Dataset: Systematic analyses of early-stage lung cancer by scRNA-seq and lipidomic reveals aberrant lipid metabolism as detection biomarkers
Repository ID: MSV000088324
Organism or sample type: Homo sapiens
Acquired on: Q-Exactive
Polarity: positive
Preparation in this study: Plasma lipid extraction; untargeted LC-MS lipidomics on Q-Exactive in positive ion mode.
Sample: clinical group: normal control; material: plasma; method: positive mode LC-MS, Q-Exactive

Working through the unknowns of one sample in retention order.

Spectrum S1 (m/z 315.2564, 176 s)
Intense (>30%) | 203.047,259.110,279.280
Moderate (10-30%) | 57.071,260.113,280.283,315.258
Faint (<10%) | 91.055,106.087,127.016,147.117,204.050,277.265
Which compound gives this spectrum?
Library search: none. Formula: undetermined. Mass differences fit HCl to 279.280. By mass alone: 57.071 C4H9+.

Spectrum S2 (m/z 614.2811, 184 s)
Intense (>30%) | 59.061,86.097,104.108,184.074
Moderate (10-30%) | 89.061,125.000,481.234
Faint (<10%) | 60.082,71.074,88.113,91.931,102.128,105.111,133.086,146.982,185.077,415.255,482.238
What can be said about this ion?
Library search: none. Formula: undetermined. By mass alone: 104.108 C5H14NO+, 89.061 C4H9O2+, 88.113 C5H14N+, 86.097 C5H12N+, 60.082 C3H10N+, 59.061 C2H7N2+. Possible markers: 104.108 (choline), 89.061 (polyethylene glycol unit).

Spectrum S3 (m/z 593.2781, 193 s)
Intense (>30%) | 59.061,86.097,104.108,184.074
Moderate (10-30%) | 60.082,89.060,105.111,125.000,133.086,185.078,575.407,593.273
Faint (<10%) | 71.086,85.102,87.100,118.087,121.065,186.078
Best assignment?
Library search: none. Formula: undetermined. By mass alone: 118.087 C5H12NO2+, 104.108 C5H14NO+, 89.060 C4H9O2+, 86.097 C5H12N+, 85.102 C6H13+, 71.086 C5H11+, 60.082 C3H10N+, 59.061 C2H7N2+. Possible markers: 104.108 (choline), 89.060 (polyethylene glycol unit).

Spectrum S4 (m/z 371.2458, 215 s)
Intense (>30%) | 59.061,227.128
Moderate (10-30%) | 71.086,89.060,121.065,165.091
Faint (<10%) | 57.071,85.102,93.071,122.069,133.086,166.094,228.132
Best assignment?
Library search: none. Formula: undetermined. By mass alone: 89.060 C4H9O2+, 85.102 C6H13+, 71.086 C5H11+, 59.061 C2H7N2+, 57.071 C4H9+.

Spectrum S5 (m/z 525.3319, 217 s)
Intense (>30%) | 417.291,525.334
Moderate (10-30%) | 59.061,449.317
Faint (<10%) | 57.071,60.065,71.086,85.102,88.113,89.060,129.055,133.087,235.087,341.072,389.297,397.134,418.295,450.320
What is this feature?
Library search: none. Ranked ion formulas (unconfirmed): C31H45N2O5+ (84% of fragment height). By mass alone: 89.060 C4H9O2+, 85.102 C6H13+, 71.086 C5H11+, 59.061 C2H7N2+, 57.071 C4H9+.

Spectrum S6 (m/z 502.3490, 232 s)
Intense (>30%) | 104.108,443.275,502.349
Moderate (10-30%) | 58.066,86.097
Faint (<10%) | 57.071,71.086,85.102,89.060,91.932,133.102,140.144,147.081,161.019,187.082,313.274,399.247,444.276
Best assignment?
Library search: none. Formula: undetermined. By mass alone: 140.144 C9H18N+, 104.108 C5H14NO+, 86.097 C5H12N+, 71.086 C5H11+, 58.066 C3H8N+, 57.071 C4H9+. Possible markers: 104.108 (choline), 86.097 (leucine or isoleucine immonium).

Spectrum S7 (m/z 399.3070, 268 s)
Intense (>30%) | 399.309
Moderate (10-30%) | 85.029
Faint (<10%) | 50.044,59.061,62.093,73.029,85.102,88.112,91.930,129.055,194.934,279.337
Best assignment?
Ion formula C21H44NaO5+; adduct and structure open. Another ion of the same compound would help confirm this.

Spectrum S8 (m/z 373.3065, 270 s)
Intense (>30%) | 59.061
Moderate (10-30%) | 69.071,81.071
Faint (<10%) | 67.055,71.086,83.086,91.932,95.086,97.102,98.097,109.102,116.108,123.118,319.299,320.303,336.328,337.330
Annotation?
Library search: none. Ranked ion formulas (unconfirmed): C20H41N2O4+ (86% of fragment height). By mass alone: 95.086 C7H11+, 83.086 C6H11+, 81.071 C6H9+, 69.071 C5H9+, 59.061 C2H7N2+.
